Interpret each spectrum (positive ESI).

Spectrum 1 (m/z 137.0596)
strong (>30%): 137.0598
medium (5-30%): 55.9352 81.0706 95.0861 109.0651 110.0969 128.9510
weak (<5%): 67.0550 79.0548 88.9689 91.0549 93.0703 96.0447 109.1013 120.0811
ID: Mass differences fit CO to 109.0651, CO2 to 93.0703, CH2O2 to 91.0549. Small ions: 109.0651 C7H9O+, 96.0447 C5H6NO+, 93.0703 C7H9+, 91.0549 C7H7+, 81.0706 C6H9+, 79.0548 C6H7+, 67.0550 C5H7+. Elutes at 312 s.

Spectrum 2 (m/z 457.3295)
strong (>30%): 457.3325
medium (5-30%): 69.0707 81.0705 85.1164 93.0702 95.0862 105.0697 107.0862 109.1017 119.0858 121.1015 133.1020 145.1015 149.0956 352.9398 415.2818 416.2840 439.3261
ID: Ion formula probably C29H45O4+. Elutes at 312 s.
Assigned peaks: 69.0707 C5H9+; 81.0705 C6H9+; 93.0702 C7H9+; 95.0862 C7H11+; 105.0697 C8H9+; 107.0862 C8H11+; 109.1017 C8H13+; 119.0858 C9H11+; 121.1015 C9H13+; 133.1020 C10H13+; 145.1015 C11H13+; 149.0956 C10H13O+; 457.3325 C29H45O4+ (precursor)

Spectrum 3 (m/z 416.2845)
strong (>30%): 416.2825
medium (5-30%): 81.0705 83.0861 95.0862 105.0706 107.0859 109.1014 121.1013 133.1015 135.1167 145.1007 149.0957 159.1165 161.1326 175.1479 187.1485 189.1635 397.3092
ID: Small ions: 161.1326 C12H17+, 135.1167 C10H15+, 133.1015 C10H13+, 121.1013 C9H13+, 109.1014 C8H13+, 107.0859 C8H11+, 105.0706 C8H9+, 95.0862 C7H11+, 83.0861 C6H11+, 81.0705 C6H9+. Elutes at 313 s.

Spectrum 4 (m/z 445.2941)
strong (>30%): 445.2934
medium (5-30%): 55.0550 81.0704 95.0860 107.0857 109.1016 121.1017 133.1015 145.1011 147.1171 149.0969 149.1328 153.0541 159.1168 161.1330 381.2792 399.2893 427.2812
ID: Composition C27H41O5+; not identified further. A better scan would help confirm this. Elutes at 315 s.
Assigned peaks: 55.0550 C4H7+; 81.0704 C6H9+; 95.0860 C7H11+; 107.0857 C8H11+; 109.1016 C8H13+; 121.1017 C9H13+; 133.1015 C10H13+; 145.1011 C11H13+; 147.1171 C11H15+; 149.0969 C10H13O+; 149.1328 C11H17+; 153.0541 C8H9O3+; 159.1168 C12H15+; 161.1330 C12H17+; 381.2792 C26H37O2+ (loss of CH2O2 + H2O); 399.2893 C26H39O3+ (loss of CH2O2); 445.2934 C27H41O5+ (precursor)

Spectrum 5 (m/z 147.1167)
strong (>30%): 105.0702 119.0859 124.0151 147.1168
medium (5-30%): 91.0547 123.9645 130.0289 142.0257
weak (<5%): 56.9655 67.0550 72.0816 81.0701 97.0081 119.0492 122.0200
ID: Composition C11H15+; not identified further. A better scan would help confirm this. Elutes at 316 s.

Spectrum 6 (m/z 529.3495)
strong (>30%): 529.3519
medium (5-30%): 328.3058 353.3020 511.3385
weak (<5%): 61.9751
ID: Ion formula probably C30H50NaO6+. Elutes at 317 s.

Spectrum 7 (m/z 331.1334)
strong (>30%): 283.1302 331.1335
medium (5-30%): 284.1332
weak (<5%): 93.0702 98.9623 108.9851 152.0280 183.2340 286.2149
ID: Mass differences fit CH4S to 283.1302. Elutes at 318 s.

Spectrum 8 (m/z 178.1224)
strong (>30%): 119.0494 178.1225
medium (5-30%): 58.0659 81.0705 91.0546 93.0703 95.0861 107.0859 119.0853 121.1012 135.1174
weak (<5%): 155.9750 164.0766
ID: Ion C11H16NO+, likely [M]+ of C11H16NO; structure open. Elutes at 319 s.
Assigned peaks: 58.0659 C3H8N+ (loss of C8H8O); 81.0705 C6H9+ (loss of C5H7NO); 91.0546 C7H7+ (loss of C4H9NO); 93.0703 C7H9+ (loss of C4H7NO); 95.0861 C7H11+ (loss of C4H5NO); 107.0859 C8H11+ (loss of C3H5NO); 119.0494 C8H7O+ (loss of C3H9N); 119.0853 C9H11+ (loss of C2H5NO); 121.1012 C9H13+ (loss of C2H3NO); 135.1174 C10H15+ (loss of HNCO); 178.1225 C11H16NO+ (precursor)
Chance of each structure for C11H16NO [M]+: (2-formylphenyl)methyl-trimethylazanium, C[N+](C)(C)Cc1ccccc1C=O, p=0.35; trimethyl(phenacyl)azanium, C[N+](C)(C)CC(=O)c1ccccc1, p=0.14; (3-formylphenyl)methyl-trimethylazanium, C[N+](C)(C)Cc1cccc(C=O)c1, p=0.12; (4-formylphenyl)methyl-trimethylazanium, C[N+](C)(C)Cc1ccc(C=O)cc1, p=0.10; not listed, p=0.29

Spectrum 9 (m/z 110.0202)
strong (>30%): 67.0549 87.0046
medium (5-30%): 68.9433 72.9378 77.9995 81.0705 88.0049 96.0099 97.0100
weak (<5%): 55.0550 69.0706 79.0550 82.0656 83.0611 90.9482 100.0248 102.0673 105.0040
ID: Reads as magnesium adduct ion (MgC2H4N3O+). A better scan would help confirm this. Elutes at 319 s.

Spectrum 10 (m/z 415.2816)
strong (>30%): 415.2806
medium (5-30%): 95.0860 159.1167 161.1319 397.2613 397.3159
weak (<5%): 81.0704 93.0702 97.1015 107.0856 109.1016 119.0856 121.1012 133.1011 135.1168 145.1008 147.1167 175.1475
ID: Composition C24H40NaO4+; not identified further. Likely class: Steroids and steroid derivatives. Elutes at 321 s.
Assigned peaks: 81.0704 C6H9+; 93.0702 C7H9+; 95.0860 C7H11+; 97.1015 C7H13+; 107.0856 C8H11+; 109.1016 C8H13+; 119.0856 C9H11+; 121.1012 C9H13+; 133.1011 C10H13+; 135.1168 C10H15+; 145.1008 C11H13+; 147.1167 C11H15+; 159.1167 C12H15+; 161.1319 C12H17+; 415.2806 C24H40NaO4+ (precursor)

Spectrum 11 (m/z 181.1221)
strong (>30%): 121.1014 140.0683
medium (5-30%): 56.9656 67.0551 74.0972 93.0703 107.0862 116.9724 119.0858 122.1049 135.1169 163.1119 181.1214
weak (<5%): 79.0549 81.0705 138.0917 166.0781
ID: Ion C11H17O2+, likely [M+H]+ of C11H16O2; structure open. Elutes at 322 s.
Assigned peaks: 67.0551 C5H7+ (loss of C6H10O2); 79.0549 C6H7+ (loss of C5H10O2); 81.0705 C6H9+ (loss of C5H8O2); 93.0703 C7H9+ (loss of C4H8O2); 107.0862 C8H11+ (loss of C3H6O2); 119.0858 C9H11+ (loss of C2H6O2); 121.1014 C9H13+ (loss of C2H4O2); 135.1169 C10H15+ (loss of CH2O2); 163.1119 C11H15O+ (loss of H2O); 181.1214 C11H17O2+ (precursor)

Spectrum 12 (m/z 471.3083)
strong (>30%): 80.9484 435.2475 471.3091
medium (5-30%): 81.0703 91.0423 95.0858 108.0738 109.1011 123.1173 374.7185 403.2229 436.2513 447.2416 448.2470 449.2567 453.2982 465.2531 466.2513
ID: Ion formula probably C29H43O5+. A better scan would help confirm this. Much of the strong signal is not assigned to this ion. Elutes at 324 s.

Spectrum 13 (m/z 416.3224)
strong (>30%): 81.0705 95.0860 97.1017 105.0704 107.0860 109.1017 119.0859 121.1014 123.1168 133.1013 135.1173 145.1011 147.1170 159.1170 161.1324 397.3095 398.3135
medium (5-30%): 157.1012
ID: Ion formula probably C27H43O3+. What was isolated is the M+1 isotope of that ion. Elutes at 325 s.

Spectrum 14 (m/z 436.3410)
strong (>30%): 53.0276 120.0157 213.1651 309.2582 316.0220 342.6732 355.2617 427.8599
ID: Composition C26H46NO4+; not identified further. A better scan would help confirm this. Elutes at 325 s.

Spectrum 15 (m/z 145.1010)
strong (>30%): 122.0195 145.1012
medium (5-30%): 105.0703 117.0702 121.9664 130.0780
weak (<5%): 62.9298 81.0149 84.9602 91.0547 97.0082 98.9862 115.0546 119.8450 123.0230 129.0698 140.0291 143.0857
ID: Composition C11H13+; not identified further. Elutes at 326 s.

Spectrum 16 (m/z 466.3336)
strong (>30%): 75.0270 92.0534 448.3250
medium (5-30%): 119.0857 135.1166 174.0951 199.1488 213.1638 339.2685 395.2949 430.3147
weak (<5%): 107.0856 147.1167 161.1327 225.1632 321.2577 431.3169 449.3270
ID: Tentatively CSCCNC(=O)CCC(C)C1CCC2C3CCC4CC(O)CCC4(C)C3CC(O)C12C or a related isomer (C27H47NO3S, [M+H]+). Likely class: Steroids and steroid derivatives. Elutes at 328 s.
Assigned peaks: 75.0270 C3H7S+; 92.0534 C3H10NS+; 107.0856 C8H11+; 119.0857 C9H11+; 135.1166 C10H15+; 147.1167 C11H15+; 161.1327 C12H17+; 174.0951 C8H16NOS+; 199.1488 C15H19+; 213.1638 C16H21+; 321.2577 C24H33+ (loss of C3H15NO3S); 339.2685 C24H35O+ (loss of C3H13NO2S); 430.3147 C27H44NOS+ (loss of 2 H2O); 448.3250 C27H46NO2S+ (loss of H2O)
Chance of each structure for C27H47NO3S [M+H]+: CSCCNC(=O)CCC(C)C1CCC2C3CCC4CC(O)CCC4(C)C3CC(O)C12C, p=0.32; CSCCNC(=O)CCC(C)C1CCC2C3C(O)CC4CC(O)CCC4(C)C3CCC12C, p=0.19; not listed, p=0.49

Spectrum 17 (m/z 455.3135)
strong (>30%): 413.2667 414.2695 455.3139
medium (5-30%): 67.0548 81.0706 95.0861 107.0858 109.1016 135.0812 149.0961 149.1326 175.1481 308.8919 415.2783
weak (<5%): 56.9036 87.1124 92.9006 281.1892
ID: Ion formula probably C27H44NaO4+. A better scan would help confirm this. Elutes at 328 s.
Assigned peaks: 67.0548 C5H7+; 81.0706 C6H9+; 95.0861 C7H11+; 107.0858 C8H11+; 109.1016 C8H13+; 135.0812 C9H11O+; 149.0961 C10H13O+; 149.1326 C11H17+; 175.1481 C13H19+; 281.1892 C18H26NaO+ (loss of C9H18O3); 413.2667 C24H38NaO4+ (loss of C3H6); 455.3139 C27H44NaO4+ (precursor)
Chance of each structure for C27H44O4 [M+Na]+: Calcitetrol, C=C1C(=CC=C2CCCC3(C)C2CCC3C(C)CCC(O)C(C)(C)O)CC(O)CC1O, p=0.11; not listed, p=0.89

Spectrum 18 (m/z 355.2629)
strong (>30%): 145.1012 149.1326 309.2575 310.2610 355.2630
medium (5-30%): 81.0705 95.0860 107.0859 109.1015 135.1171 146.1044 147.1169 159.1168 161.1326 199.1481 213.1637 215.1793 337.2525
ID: Likely 12-Ketolithocholic acid, CC(CCC(=O)O)C1CCC2C3CCC4CC(O)CCC4(C)C3CC(=O)C12C (C24H38O4, [M+H-2H2O]+). Likely class: Steroids and steroid derivatives. Elutes at 329 s.
Assigned peaks: 81.0705 C6H9+; 95.0860 C7H11+; 107.0859 C8H11+; 109.1015 C8H13+; 135.1171 C10H15+; 145.1012 C11H13+; 147.1169 C11H15+; 149.1326 C11H17+; 159.1168 C12H15+ (loss of C12H20O2); 161.1326 C12H17+ (loss of C12H18O2); 199.1481 C15H19+ (loss of C9H16O2); 213.1637 C16H21+ (loss of C8H14O2); 215.1793 C16H23+ (loss of C8H12O2); 309.2575 C23H33+ (loss of CH2O2); 337.2525 C24H33O+ (loss of H2O); 355.2630 C24H35O2+ (precursor)
Chance of each structure for C24H38O4 [M+H-2H2O]+: 12-Ketolithocholic acid, CC(CCC(=O)O)C1CCC2C3CCC4CC(O)CCC4(C)C3CC(=O)C12C, p=0.71; not listed, p=0.29

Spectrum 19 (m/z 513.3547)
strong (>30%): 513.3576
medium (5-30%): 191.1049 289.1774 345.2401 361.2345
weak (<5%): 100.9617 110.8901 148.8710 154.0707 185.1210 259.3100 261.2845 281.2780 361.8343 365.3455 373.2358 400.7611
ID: Ion C30H50NaO5+, likely [M+Na]+ of C30H50O5; structure open. Elutes at 331 s.

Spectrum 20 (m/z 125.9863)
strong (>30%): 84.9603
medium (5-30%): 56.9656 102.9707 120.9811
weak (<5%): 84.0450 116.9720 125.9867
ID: Reads as calcium adduct ion (CaC3H4NO2+). Elutes at 333 s.

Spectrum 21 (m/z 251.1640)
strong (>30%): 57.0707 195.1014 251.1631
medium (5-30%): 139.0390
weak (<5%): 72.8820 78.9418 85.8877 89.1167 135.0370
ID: Mass differences fit C4H8 to 195.1014. Small ions: 139.0390 C7H7O3+. Elutes at 337 s.

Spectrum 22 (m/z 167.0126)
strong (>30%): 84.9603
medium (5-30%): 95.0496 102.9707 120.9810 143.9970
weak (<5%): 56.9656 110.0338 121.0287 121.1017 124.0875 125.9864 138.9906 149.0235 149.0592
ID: Likely inorganic or metal-containing ion. Elutes at 337 s.

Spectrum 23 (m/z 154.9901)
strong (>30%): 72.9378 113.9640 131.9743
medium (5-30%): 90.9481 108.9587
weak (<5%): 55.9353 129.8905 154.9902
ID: Likely inorganic or metal-containing ion. Elutes at 338 s.

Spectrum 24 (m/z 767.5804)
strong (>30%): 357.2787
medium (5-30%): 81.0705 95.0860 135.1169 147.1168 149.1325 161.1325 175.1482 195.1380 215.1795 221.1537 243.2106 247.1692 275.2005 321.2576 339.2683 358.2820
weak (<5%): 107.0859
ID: Tentatively CC(CCC(=O)OC1CCC2(C)C(CCC3C2CC(O)C2(C)C(C(C)CCC(=O)O)CCC32)C1)C1CCC2C3CCC4CC(O)CCC4(C)C3CC(O)C12C or a related isomer (C48H78O7, [M+H]+). Likely class: Steroids and steroid derivatives. Elutes at 344 s.
Assigned peaks: 81.0705 C6H9+; 95.0860 C7H11+; 107.0859 C8H11+; 135.1169 C10H15+; 147.1168 C11H15+; 149.1325 C11H17+; 161.1325 C12H17+; 175.1482 C13H19+; 195.1380 C12H19O2+; 215.1795 C16H23+; 221.1537 C14H21O2+; 243.2106 C18H27+; 247.1692 C16H23O2+; 275.2005 C18H27O2+; 321.2576 C24H33+; 339.2683 C24H35O+; 357.2787 C24H37O2+

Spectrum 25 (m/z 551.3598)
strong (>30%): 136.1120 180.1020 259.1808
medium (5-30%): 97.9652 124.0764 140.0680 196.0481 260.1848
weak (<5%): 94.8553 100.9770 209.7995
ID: Small ions: 136.1120 C9H14N+, 124.0764 C7H10NO+. Elutes at 348 s.

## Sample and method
Source: Rattus norvegicus
Acquired on: Q Exactive
Sample metadata: method: C18 reverse phase, positive mode, Q Exactive; latitude and longitude as deposited: 42.06 N, 87.67 W; material: feces; strain: Sprague Dawley; sleep: sleep deprivation; time: time point 4; extract: methanol-water methanol-water (1:1); treatment: prebiotic diet (GOS and polydextrose)
Dataset: ONR Primary - Stool and Plasma
Repository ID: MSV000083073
